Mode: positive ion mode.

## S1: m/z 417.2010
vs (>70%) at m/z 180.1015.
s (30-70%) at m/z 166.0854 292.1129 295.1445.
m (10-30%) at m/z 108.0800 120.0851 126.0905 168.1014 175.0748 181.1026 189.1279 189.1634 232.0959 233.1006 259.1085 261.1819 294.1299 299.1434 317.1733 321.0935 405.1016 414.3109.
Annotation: No confident match or formula. Elutes at 5.7 min.

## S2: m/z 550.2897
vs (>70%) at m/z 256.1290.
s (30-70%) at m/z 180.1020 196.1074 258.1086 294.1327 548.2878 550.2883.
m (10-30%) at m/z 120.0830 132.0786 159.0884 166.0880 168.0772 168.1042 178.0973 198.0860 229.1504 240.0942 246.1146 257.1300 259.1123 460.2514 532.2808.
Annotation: Neutral losses: H2O to 532.2808. Elutes at 4.4 min.

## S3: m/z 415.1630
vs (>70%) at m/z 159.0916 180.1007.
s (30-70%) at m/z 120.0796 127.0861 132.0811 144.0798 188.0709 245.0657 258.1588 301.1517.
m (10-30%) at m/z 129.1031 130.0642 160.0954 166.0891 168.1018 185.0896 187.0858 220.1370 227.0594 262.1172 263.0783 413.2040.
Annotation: By mass alone: 159.0916 C10H11N2+, 132.0811 C9H10N+, 129.1031 C6H13N2O+. Often a marker: 159.0916 (tryptophan immonium); isomers are possible. Elutes at 4.4 min.

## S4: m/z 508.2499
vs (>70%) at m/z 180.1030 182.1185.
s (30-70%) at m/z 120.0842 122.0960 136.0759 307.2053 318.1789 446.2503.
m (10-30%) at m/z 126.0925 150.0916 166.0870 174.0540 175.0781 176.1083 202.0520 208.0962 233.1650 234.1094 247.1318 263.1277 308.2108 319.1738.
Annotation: By mass alone: 126.0925 C7H12NO+, 122.0960 C8H12N+. Elutes at 4.5 min.

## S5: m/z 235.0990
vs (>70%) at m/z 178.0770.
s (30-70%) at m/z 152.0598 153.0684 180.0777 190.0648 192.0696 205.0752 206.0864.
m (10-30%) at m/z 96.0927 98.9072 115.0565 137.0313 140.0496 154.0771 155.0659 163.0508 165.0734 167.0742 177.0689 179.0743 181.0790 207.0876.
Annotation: Tentative composition C14H11N4+. The call may need more than this one scan. Elutes at 7.1 min.

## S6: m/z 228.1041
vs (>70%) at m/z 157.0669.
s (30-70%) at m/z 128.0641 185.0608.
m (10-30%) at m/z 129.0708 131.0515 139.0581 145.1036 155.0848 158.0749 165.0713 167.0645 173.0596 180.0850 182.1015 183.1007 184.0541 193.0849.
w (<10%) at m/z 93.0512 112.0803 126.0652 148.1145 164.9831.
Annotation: Tentative composition C14H14NO2+. The call may need more than this one scan. Some main peaks are unassigned, so the spectrum may be mixed. Elutes at 5.1 min.

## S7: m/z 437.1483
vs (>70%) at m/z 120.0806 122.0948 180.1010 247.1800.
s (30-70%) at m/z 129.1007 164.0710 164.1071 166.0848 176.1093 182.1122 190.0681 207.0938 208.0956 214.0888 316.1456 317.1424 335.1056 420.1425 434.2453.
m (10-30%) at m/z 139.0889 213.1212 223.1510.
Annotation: Tentative composition C22H22ClN6O2+. Elutes at 4.4 min.

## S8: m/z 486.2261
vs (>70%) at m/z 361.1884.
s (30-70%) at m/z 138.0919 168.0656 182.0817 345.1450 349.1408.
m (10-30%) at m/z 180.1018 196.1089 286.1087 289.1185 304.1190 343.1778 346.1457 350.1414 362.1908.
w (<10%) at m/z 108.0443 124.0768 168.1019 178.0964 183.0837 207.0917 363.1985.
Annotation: By mass alone: 138.0919 C8H12NO+, 124.0768 C7H10NO+. Elutes at 5.0 min.

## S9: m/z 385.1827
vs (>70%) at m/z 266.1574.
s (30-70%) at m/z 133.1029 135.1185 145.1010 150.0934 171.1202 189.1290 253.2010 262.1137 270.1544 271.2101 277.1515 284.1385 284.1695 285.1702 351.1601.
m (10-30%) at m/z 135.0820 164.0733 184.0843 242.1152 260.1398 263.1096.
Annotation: By mass alone: 145.1010 C11H13+. Elutes at 5.1 min.

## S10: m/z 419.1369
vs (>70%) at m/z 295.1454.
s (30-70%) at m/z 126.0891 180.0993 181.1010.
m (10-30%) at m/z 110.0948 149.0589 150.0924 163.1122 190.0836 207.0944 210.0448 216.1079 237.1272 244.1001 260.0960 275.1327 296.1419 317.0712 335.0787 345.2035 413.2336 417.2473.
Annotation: By mass alone: 163.1122 C11H15O+, 150.0924 C9H12NO+. Elutes at 5.4 min.

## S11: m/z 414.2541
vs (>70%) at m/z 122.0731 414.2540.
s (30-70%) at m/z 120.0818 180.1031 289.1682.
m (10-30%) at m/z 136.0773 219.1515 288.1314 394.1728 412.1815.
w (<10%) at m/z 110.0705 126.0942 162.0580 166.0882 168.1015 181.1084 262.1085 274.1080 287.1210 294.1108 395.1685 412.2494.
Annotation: By mass alone: 120.0818 C8H10N+. Often a marker: 120.0818 (phenylalanine immonium); isomers are possible. Elutes at 4.6 min.

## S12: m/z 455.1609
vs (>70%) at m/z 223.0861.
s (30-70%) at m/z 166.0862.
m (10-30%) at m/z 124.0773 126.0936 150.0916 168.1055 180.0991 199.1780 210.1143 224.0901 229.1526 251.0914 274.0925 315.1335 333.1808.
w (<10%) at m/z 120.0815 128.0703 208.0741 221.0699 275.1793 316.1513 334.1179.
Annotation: Tentative composition C22H24ClN6O3+. Elutes at 4.5 min.
Structure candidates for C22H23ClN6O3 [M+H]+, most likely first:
  0.06 CCCC(O)c1nc(Cl)c(CO)n1Cc1ccc(-c2cc(O)ccc2-c2nn[nH]n2)cc1 (in silico)
  0.04 CCCC(O)c1nc(Cl)c(CO)n1Cc1ccc(-c2ccccc2-c2nn[nH]n2)c(O)c1 (in silico)
  0.03 CC(O)CCc1nc(Cl)c(CO)n1Cc1ccc(-c2ccccc2-c2nn[nH]n2)c(O)c1 (in silico)
  0.87 not listed
Assigned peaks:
  333.1808: C19H21N6+
  274.0925: C12H12N5O3+
  223.0861: C14H11N2O+
  150.0916: C9H12NO+
  128.0703: C6H10NO2+
  120.0815: C8H10N+

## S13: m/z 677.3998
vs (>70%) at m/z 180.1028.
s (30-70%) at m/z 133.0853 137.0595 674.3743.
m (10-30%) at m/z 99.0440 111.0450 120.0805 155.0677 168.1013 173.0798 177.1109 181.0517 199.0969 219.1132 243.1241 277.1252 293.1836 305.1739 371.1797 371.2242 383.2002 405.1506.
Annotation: By mass alone: 120.0805 C8H10N+, 111.0450 C6H7O2+. Often a marker: 120.0805 (phenylalanine immonium); isomers are possible. Elutes at 5.0 min.

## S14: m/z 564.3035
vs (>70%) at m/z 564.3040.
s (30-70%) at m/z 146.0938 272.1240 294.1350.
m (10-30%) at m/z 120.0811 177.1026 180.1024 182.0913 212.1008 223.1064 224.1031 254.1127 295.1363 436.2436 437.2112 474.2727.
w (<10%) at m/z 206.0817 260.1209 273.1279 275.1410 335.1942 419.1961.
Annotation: By mass alone: 120.0811 C8H10N+. Often a marker: 120.0811 (phenylalanine immonium); isomers are possible. Elutes at 4.5 min.

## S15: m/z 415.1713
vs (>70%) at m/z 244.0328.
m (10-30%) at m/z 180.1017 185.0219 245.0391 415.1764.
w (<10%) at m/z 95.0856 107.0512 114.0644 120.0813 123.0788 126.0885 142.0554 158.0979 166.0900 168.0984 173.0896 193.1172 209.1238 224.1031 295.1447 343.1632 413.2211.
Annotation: Tentative composition C21H28NaO7+. This scan alone may not settle the call. Elutes at 6.0 min.
Assigned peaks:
  415.1764: C21H28NaO7+ (precursor)
  244.0328: C11H9NaO5+•
  123.0788: C6H12NaO+
  95.0856: C7H11+

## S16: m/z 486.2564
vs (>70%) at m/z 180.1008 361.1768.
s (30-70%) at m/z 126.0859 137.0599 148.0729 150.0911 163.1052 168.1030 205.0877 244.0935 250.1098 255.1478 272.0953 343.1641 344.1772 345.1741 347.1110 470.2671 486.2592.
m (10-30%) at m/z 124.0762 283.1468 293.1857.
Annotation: By mass alone: 168.1030 C9H14NO2+, 124.0762 C7H10NO+. Elutes at 5.9 min.

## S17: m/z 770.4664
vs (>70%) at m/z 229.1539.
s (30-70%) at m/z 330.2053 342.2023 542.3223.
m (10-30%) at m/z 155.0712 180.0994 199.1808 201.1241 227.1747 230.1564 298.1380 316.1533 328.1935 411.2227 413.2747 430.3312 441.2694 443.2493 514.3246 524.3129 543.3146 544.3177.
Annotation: Tentative composition C36H64N7O11+. Elutes at 4.8 min.
Assigned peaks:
  328.1935: C9H26N7O6+
  229.1539: C11H21N2O3+
  227.1747: C12H23N2O2+
  201.1241: C9H17N2O3+
  199.1808: C11H23N2O+
  155.0712: C8H11O3+

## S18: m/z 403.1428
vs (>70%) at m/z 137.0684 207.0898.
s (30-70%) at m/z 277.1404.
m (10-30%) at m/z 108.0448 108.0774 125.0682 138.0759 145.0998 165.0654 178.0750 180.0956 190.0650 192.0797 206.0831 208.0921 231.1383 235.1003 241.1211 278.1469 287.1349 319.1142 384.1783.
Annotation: Tentative composition C22H20ClN6+. This ion alone may not settle the call. Elutes at 5.8 min.

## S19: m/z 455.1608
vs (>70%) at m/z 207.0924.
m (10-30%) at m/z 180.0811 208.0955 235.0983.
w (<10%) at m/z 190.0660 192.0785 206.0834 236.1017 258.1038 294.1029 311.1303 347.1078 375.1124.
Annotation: Ion C22H24ClN6O3+, likely [M+H]+ of C22H23ClN6O3; structure open. Elutes at 4.9 min.
Structure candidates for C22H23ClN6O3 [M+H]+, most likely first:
  0.17 CC(O)CC(O)c1nc(Cl)c(CO)n1Cc1ccc(-c2ccccc2-c2nn[nH]n2)cc1 (in silico)
  0.83 not listed
Assigned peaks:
  347.1078: C20H16ClN4+
  192.0785: C8H15ClNO2+
  190.0660: C14H8N+
  180.0811: C13H10N+

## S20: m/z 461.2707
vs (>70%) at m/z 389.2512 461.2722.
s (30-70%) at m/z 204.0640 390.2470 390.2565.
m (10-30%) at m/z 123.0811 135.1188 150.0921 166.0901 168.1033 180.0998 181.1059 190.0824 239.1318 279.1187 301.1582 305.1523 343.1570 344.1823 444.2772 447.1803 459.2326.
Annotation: By mass alone: 150.0921 C9H12NO+, 123.0811 C8H11O+. Elutes at 6.0 min.

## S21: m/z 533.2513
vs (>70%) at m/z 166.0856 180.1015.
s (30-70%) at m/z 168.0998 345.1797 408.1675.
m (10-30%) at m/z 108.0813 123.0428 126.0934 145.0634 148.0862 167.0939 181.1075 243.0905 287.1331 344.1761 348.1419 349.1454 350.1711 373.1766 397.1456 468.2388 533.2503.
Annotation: By mass alone: 108.0813 C7H10N+. Elutes at 5.9 min.

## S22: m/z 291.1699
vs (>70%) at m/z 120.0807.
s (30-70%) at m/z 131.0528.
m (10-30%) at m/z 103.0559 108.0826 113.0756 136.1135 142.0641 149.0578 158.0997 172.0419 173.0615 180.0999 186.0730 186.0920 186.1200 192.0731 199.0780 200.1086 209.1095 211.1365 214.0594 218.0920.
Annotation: Tentative composition C16H23N2O3+. This scan alone may not settle the call. Some main peaks are unassigned, so the spectrum may be mixed. Elutes at 4.5 min.

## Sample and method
Sample origin: Homo sapiens
Acquired on: maXis
Study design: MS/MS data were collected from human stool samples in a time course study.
Material: stool
Method: maXis instrument, MS/MS
Study: Human Stool Study from Human Stool
Repository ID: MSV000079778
